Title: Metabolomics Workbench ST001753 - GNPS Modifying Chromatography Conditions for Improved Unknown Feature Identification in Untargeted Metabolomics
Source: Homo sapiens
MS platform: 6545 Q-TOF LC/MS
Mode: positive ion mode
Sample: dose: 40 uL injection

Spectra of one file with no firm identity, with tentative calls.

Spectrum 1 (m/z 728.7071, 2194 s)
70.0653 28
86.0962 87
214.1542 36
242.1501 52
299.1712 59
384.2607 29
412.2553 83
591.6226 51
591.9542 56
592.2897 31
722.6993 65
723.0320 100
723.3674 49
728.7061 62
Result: Fragments with one fitting formula: 86.0962 C5H12N+, 70.0653 C4H8N+.

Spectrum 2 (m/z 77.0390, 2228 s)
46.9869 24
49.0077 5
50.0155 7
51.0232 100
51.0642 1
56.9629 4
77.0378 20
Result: Tentative composition C6H5+.
Peaks:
- 49.0077 = C4H+ (C2H4 lost)
- 51.0232 = C4H3+ (C2H2 lost)
- 77.0378 = C6H5+ precursor

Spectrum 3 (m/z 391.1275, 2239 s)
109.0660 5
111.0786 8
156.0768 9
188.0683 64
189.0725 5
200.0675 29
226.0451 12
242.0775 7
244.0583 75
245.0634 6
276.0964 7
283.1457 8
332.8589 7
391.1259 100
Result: Tentative composition C20H20N2NaO5+.
Peaks:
- 111.0786 = C5H12NaO+
- 188.0683 = C9H11NNaO2+
- 200.0675 = C10H11NNaO2+
- 242.0775 = C12H13NNaO3+
- 244.0583 = C11H11NNaO4+
- 391.1259 = C20H20N2NaO5+ precursor

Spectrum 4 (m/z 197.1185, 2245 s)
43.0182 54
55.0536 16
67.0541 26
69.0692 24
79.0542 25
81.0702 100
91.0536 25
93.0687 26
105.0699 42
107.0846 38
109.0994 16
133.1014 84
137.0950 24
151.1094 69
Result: Mass differences fit CH2O2 + H2O to 133.1014. Fragments with one fitting formula: 133.1014 C10H13+, 105.0699 C8H9+, 91.0536 C7H7+, 81.0702 C6H9+, 79.0542 C6H7+, 69.0692 C5H9+, 67.0541 C5H7+, 55.0536 C4H7+, 43.0182 C2H3O+.

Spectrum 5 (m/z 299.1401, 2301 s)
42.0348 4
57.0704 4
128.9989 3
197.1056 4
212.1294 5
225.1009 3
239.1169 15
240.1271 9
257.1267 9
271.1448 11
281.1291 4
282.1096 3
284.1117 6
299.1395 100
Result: Tentative composition C17H19N2O3+.

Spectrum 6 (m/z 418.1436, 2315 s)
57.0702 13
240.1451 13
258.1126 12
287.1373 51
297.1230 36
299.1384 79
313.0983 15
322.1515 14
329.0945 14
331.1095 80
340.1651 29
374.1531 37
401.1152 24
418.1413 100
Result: Tentative composition C20H24N3O5S+.
Peaks:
- 57.0702 = C4H9+
- 297.1230 = C17H17N2O3+
- 299.1384 = C17H19N2O3+
- 313.0983 = C20H13N2O2+
- 322.1515 = C16H22N2O5+•
- 329.0945 = C17H17N2O3S+ (C3H7NO2 lost)
- 331.1095 = C17H19N2O3S+ (C3H5NO2 lost)
- 340.1651 = C19H22N3O3+ (CH2O2S lost)
- 374.1531 = C19H24N3O3S+ (CO2 lost)
- 401.1152 = C20H21N2O5S+ (NH3 lost)
- 418.1413 = C20H24N3O5S+ precursor

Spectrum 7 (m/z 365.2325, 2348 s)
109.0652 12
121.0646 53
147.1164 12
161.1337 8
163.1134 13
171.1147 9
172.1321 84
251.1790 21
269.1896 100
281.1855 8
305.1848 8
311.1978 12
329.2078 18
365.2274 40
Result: Fragments with one fitting formula: 147.1164 C11H15+, 121.0646 C8H9O+, 109.0652 C7H9O+.

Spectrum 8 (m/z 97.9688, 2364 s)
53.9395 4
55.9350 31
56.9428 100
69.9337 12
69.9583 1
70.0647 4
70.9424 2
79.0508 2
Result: Likely inorganic or metal-containing ion.

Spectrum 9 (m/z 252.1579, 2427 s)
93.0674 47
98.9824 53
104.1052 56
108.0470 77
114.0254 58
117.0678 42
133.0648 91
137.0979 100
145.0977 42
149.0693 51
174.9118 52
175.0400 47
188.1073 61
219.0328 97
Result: Not annotated.

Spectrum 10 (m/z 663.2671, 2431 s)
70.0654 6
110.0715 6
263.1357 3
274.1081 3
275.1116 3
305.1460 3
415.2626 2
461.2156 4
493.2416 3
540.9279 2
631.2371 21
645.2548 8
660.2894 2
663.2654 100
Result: Formula candidates: C34H39N4O10+ 0.21. Mass differences fit H2O to 645.2548. Fragments with one fitting formula: 70.0654 C4H8N+.

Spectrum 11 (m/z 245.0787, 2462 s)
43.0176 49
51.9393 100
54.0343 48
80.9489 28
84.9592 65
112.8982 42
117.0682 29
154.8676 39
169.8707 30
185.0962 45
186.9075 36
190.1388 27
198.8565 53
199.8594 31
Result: Tentative composition C12H14NaO4+. Much of the strong signal is not assigned to this ion.

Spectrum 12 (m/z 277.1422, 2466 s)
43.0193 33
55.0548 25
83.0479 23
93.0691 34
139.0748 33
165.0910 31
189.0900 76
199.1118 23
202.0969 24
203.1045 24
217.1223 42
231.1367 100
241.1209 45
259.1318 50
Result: Ion C16H21O4+, likely [M+H]+ of C16H20O4; structure open.
Ranked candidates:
- CC1=C(C)C(=O)C(CCC2(C)CCC(=O)O2)=C(C)C1=O as [M+H]+ 0.21
- CC(=CCC1=C(C)C(=O)C(C)=C(C)C1=O)CCC(=O)O as [M+H]+ 0.16
- Tocopheronic acid, CC1=C(C)C(=O)C(CCC(C)(O)CCC(=O)O)=C(C)C1=O as [M+H-H2O]+ 0.07
- not listed 0.56
Peaks:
- 55.0548 = C4H7+
- 93.0691 = C7H9+
- 139.0748 = C8H11O2+
- 165.0910 = C10H13O2+
- 189.0900 = C12H13O2+ (C4H8O2 lost)
- 199.1118 = C14H15O+ (C2H6O3 lost)
- 217.1223 = C14H17O2+ (C2H4O2 lost)
- 231.1367 = C15H19O2+ (CH2O2 lost)
- 259.1318 = C16H19O3+ (H2O lost)

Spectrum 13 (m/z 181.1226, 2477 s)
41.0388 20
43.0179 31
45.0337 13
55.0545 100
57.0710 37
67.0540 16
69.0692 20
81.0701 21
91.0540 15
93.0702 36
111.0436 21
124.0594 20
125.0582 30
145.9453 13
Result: [M+H]+ of C11H16O2; best candidate, uncertain: Dihydroactinidiolide, CC1(C)CCCC2(C)OC(=O)C=C12.
Ranked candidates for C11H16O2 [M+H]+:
- Dihydroactinidiolide, CC1(C)CCCC2(C)OC(=O)C=C12 0.58
- not listed 0.42
Peaks:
- 41.0388 = C3H5+
- 43.0179 = C2H3O+
- 45.0337 = C2H5O+
- 55.0545 = C4H7+
- 67.0540 = C5H7+
- 69.0692 = C5H9+
- 81.0701 = C6H9+
- 91.0540 = C7H7+ (C4H10O2 lost)
- 93.0702 = C7H9+ (C4H8O2 lost)
- 111.0436 = C6H7O2+ (C5H10 lost)

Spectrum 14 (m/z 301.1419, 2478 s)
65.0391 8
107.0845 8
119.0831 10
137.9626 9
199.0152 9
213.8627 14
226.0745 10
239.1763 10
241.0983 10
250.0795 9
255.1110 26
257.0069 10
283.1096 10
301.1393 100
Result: Fragments with one fitting formula: 65.0391 C5H5+.

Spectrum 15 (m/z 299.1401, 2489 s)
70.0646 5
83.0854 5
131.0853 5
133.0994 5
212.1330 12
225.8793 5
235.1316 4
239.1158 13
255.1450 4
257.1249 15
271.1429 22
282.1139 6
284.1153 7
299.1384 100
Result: Mass differences fit NH3 to 282.1139. Fragments with one fitting formula: 131.0853 C10H11+, 83.0854 C6H11+, 70.0646 C4H8N+.

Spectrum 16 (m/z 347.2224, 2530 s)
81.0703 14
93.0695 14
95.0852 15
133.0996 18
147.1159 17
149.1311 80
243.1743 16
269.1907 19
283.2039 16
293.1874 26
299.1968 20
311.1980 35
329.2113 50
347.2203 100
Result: Ion formula C21H31O4+; adduct and structure open.

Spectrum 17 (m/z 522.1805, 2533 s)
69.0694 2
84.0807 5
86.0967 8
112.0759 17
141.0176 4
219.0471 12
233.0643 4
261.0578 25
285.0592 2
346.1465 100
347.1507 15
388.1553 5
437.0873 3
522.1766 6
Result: Tentative composition C25H32NO9S+.
Peaks:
- 84.0807 = C5H10N+
- 86.0967 = C5H12N+
- 112.0759 = C6H10NO+
- 219.0471 = C12H11O2S+
- 261.0578 = C14H13O3S+
- 346.1465 = C19H24NO3S+
- 388.1553 = C24H22NO4+
- 522.1766 = C25H32NO9S+ precursor

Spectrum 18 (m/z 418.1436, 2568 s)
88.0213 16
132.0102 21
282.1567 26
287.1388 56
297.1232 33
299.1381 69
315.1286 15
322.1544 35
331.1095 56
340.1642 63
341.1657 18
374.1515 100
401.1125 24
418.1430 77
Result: Tentative composition C20H24N3O5S+.
Peaks:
- 88.0213 = C3H6NS+
- 287.1388 = C16H19N2O3+
- 297.1232 = C17H17N2O3+
- 299.1381 = C17H19N2O3+
- 315.1286 = C18H21NO2S+•
- 322.1544 = C19H20N3O2+ (CH4O3S lost)
- 331.1095 = C17H19N2O3S+ (C3H5NO2 lost)
- 340.1642 = C19H22N3O3+ (CH2O2S lost)
- 374.1515 = C19H24N3O3S+ (CO2 lost)
- 418.1430 = C20H24N3O5S+ precursor

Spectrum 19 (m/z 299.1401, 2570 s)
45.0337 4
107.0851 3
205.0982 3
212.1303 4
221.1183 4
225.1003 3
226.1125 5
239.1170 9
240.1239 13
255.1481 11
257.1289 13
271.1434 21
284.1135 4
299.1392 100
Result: Mass differences fit CO to 271.1434, C2H2O to 257.1289. Fragments with one fitting formula: 107.0851 C8H11+, 45.0337 C2H5O+.

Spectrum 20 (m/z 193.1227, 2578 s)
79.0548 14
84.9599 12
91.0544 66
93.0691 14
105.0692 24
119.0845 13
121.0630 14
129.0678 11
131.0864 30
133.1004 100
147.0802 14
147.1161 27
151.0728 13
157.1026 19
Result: Likely Jasmonic acid, CCC=CCC1C(=O)CCC1CC(=O)O or a close isomer (C12H18O3, [M+H-H2O]+).
Ranked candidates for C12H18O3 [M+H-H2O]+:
- Jasmonic acid, CCC=CCC1C(=O)CCC1CC(=O)O 0.43
- not listed 0.57
Peaks:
- 79.0548 = C6H7+
- 91.0544 = C7H7+
- 93.0691 = C7H9+
- 105.0692 = C8H9+ (C4H8O2 lost)
- 119.0845 = C9H11+ (C3H6O2 lost)
- 133.1004 = C10H13+ (C2H4O2 lost)
- 147.0802 = C10H11O+ (C2H6O lost)
- 147.1161 = C11H15+ (CH2O2 lost)

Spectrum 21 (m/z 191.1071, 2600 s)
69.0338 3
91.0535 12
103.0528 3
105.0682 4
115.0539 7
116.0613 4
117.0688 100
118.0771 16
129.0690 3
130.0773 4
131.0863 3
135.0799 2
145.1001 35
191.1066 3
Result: Tentative composition C12H15O2+. The call may need more than this one scan.
Peaks:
- 91.0535 = C7H7+
- 115.0539 = C9H7+ (C3H8O2 lost)
- 117.0688 = C9H9+ (C3H6O2 lost)
- 118.0771 = C9H10+•
- 145.1001 = C11H13+ (CH2O2 lost)
- 191.1066 = C12H15O2+ precursor

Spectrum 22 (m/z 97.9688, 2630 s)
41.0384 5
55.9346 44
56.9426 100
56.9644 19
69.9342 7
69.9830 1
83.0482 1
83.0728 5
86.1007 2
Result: Likely inorganic or metal-containing ion.

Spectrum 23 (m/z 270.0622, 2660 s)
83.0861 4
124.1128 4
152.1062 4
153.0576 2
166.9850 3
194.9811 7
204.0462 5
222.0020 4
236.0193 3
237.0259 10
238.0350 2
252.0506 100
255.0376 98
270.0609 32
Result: Tentative composition C12H16NO2S2+.
Peaks:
- 83.0861 = C6H11+
- 152.1062 = C9H14NO+
- 252.0506 = C12H14NOS2+ (H2O lost)
- 255.0376 = C11H13NO2S2+•
- 270.0609 = C12H16NO2S2+ precursor

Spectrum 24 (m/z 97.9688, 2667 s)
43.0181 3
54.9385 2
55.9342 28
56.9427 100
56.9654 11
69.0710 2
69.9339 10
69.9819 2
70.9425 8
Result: Likely inorganic or metal-containing ion.

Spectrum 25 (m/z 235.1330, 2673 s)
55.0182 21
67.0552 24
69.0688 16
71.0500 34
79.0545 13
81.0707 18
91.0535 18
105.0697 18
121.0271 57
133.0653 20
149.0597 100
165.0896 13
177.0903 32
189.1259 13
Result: Ion C14H19O3+, likely [M+H]+ of C14H18O3; structure open. Class: Organooxygen compounds.
Ranked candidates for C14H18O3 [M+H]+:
- 1-(4-ethoxyphenyl)hexane-1,5-dione, CCOc1ccc(C(=O)CCCC(C)=O)cc1 0.47
- not listed 0.53
Peaks:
- 55.0182 = C3H3O+
- 67.0552 = C5H7+
- 71.0500 = C4H7O+
- 79.0545 = C6H7+
- 81.0707 = C6H9+
- 91.0535 = C7H7+
- 105.0697 = C8H9+
- 133.0653 = C9H9O+
- 149.0597 = C9H9O2+ (C5H10O lost)
- 177.0903 = C11H13O2+ (C3H6O lost)

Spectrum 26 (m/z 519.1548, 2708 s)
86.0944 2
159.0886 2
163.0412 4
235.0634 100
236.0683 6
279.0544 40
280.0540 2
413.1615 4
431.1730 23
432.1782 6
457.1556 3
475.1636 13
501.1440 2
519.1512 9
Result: Formula candidates: C31H23N2O6+ 0.54; C23H27N4O8S+ 0.14. If right, neutral C31H22N2O6, [M+H]+. Under C31H23N2O6+: peaks explained: 475.1636 C30H23N2O4+, 431.1730 C29H23N2O2+. Mass differences fit CO2 to 475.1636.

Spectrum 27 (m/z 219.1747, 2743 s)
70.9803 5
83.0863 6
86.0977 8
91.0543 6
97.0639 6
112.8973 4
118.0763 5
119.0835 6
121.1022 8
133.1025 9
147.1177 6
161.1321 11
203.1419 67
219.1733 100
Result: Fragments with one fitting formula: 161.1321 C12H17+, 91.0543 C7H7+.

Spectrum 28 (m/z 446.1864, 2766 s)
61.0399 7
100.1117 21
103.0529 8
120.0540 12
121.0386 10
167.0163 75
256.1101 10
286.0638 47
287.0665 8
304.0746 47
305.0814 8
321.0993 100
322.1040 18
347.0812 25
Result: Ion C21H28N5O4S+, likely [M+H]+ of C21H27N5O4S; structure open. Class: Benzene and substituted derivatives.
Peaks:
- 100.1117 = C6H14N+
- 121.0386 = C6H5N2O+
- 167.0163 = C8H7O2S+
- 256.1101 = C11H18N3O2S+
- 286.0638 = C14H12N3O2S+
- 304.0746 = C14H14N3O3S+
- 347.0812 = C15H15N4O4S+ (C6H13N lost)

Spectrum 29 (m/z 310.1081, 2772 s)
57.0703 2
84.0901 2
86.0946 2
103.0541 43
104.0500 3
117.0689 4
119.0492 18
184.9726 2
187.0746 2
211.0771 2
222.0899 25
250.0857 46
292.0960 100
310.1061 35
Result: [M+H]+ of C18H15NO4; best candidate, uncertain: O=C(O)CCc1nc(-c2ccc(O)cc2)c(-c2ccccc2)o1. Class: Azoles.
Ranked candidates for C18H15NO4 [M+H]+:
- O=C(O)CCc1nc(-c2ccc(O)cc2)c(-c2ccccc2)o1 0.52
- O=C(O)CCc1nc(-c2ccccc2)c(-c2ccc(O)cc2)o1 0.11
- not listed 0.37
Peaks:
- 103.0541 = C8H7+
- 119.0492 = C8H7O+
- 250.0857 = C16H12NO2+ (C2H4O2 lost)
- 292.0960 = C18H14NO3+ (H2O lost)
- 310.1061 = C18H16NO4+ precursor
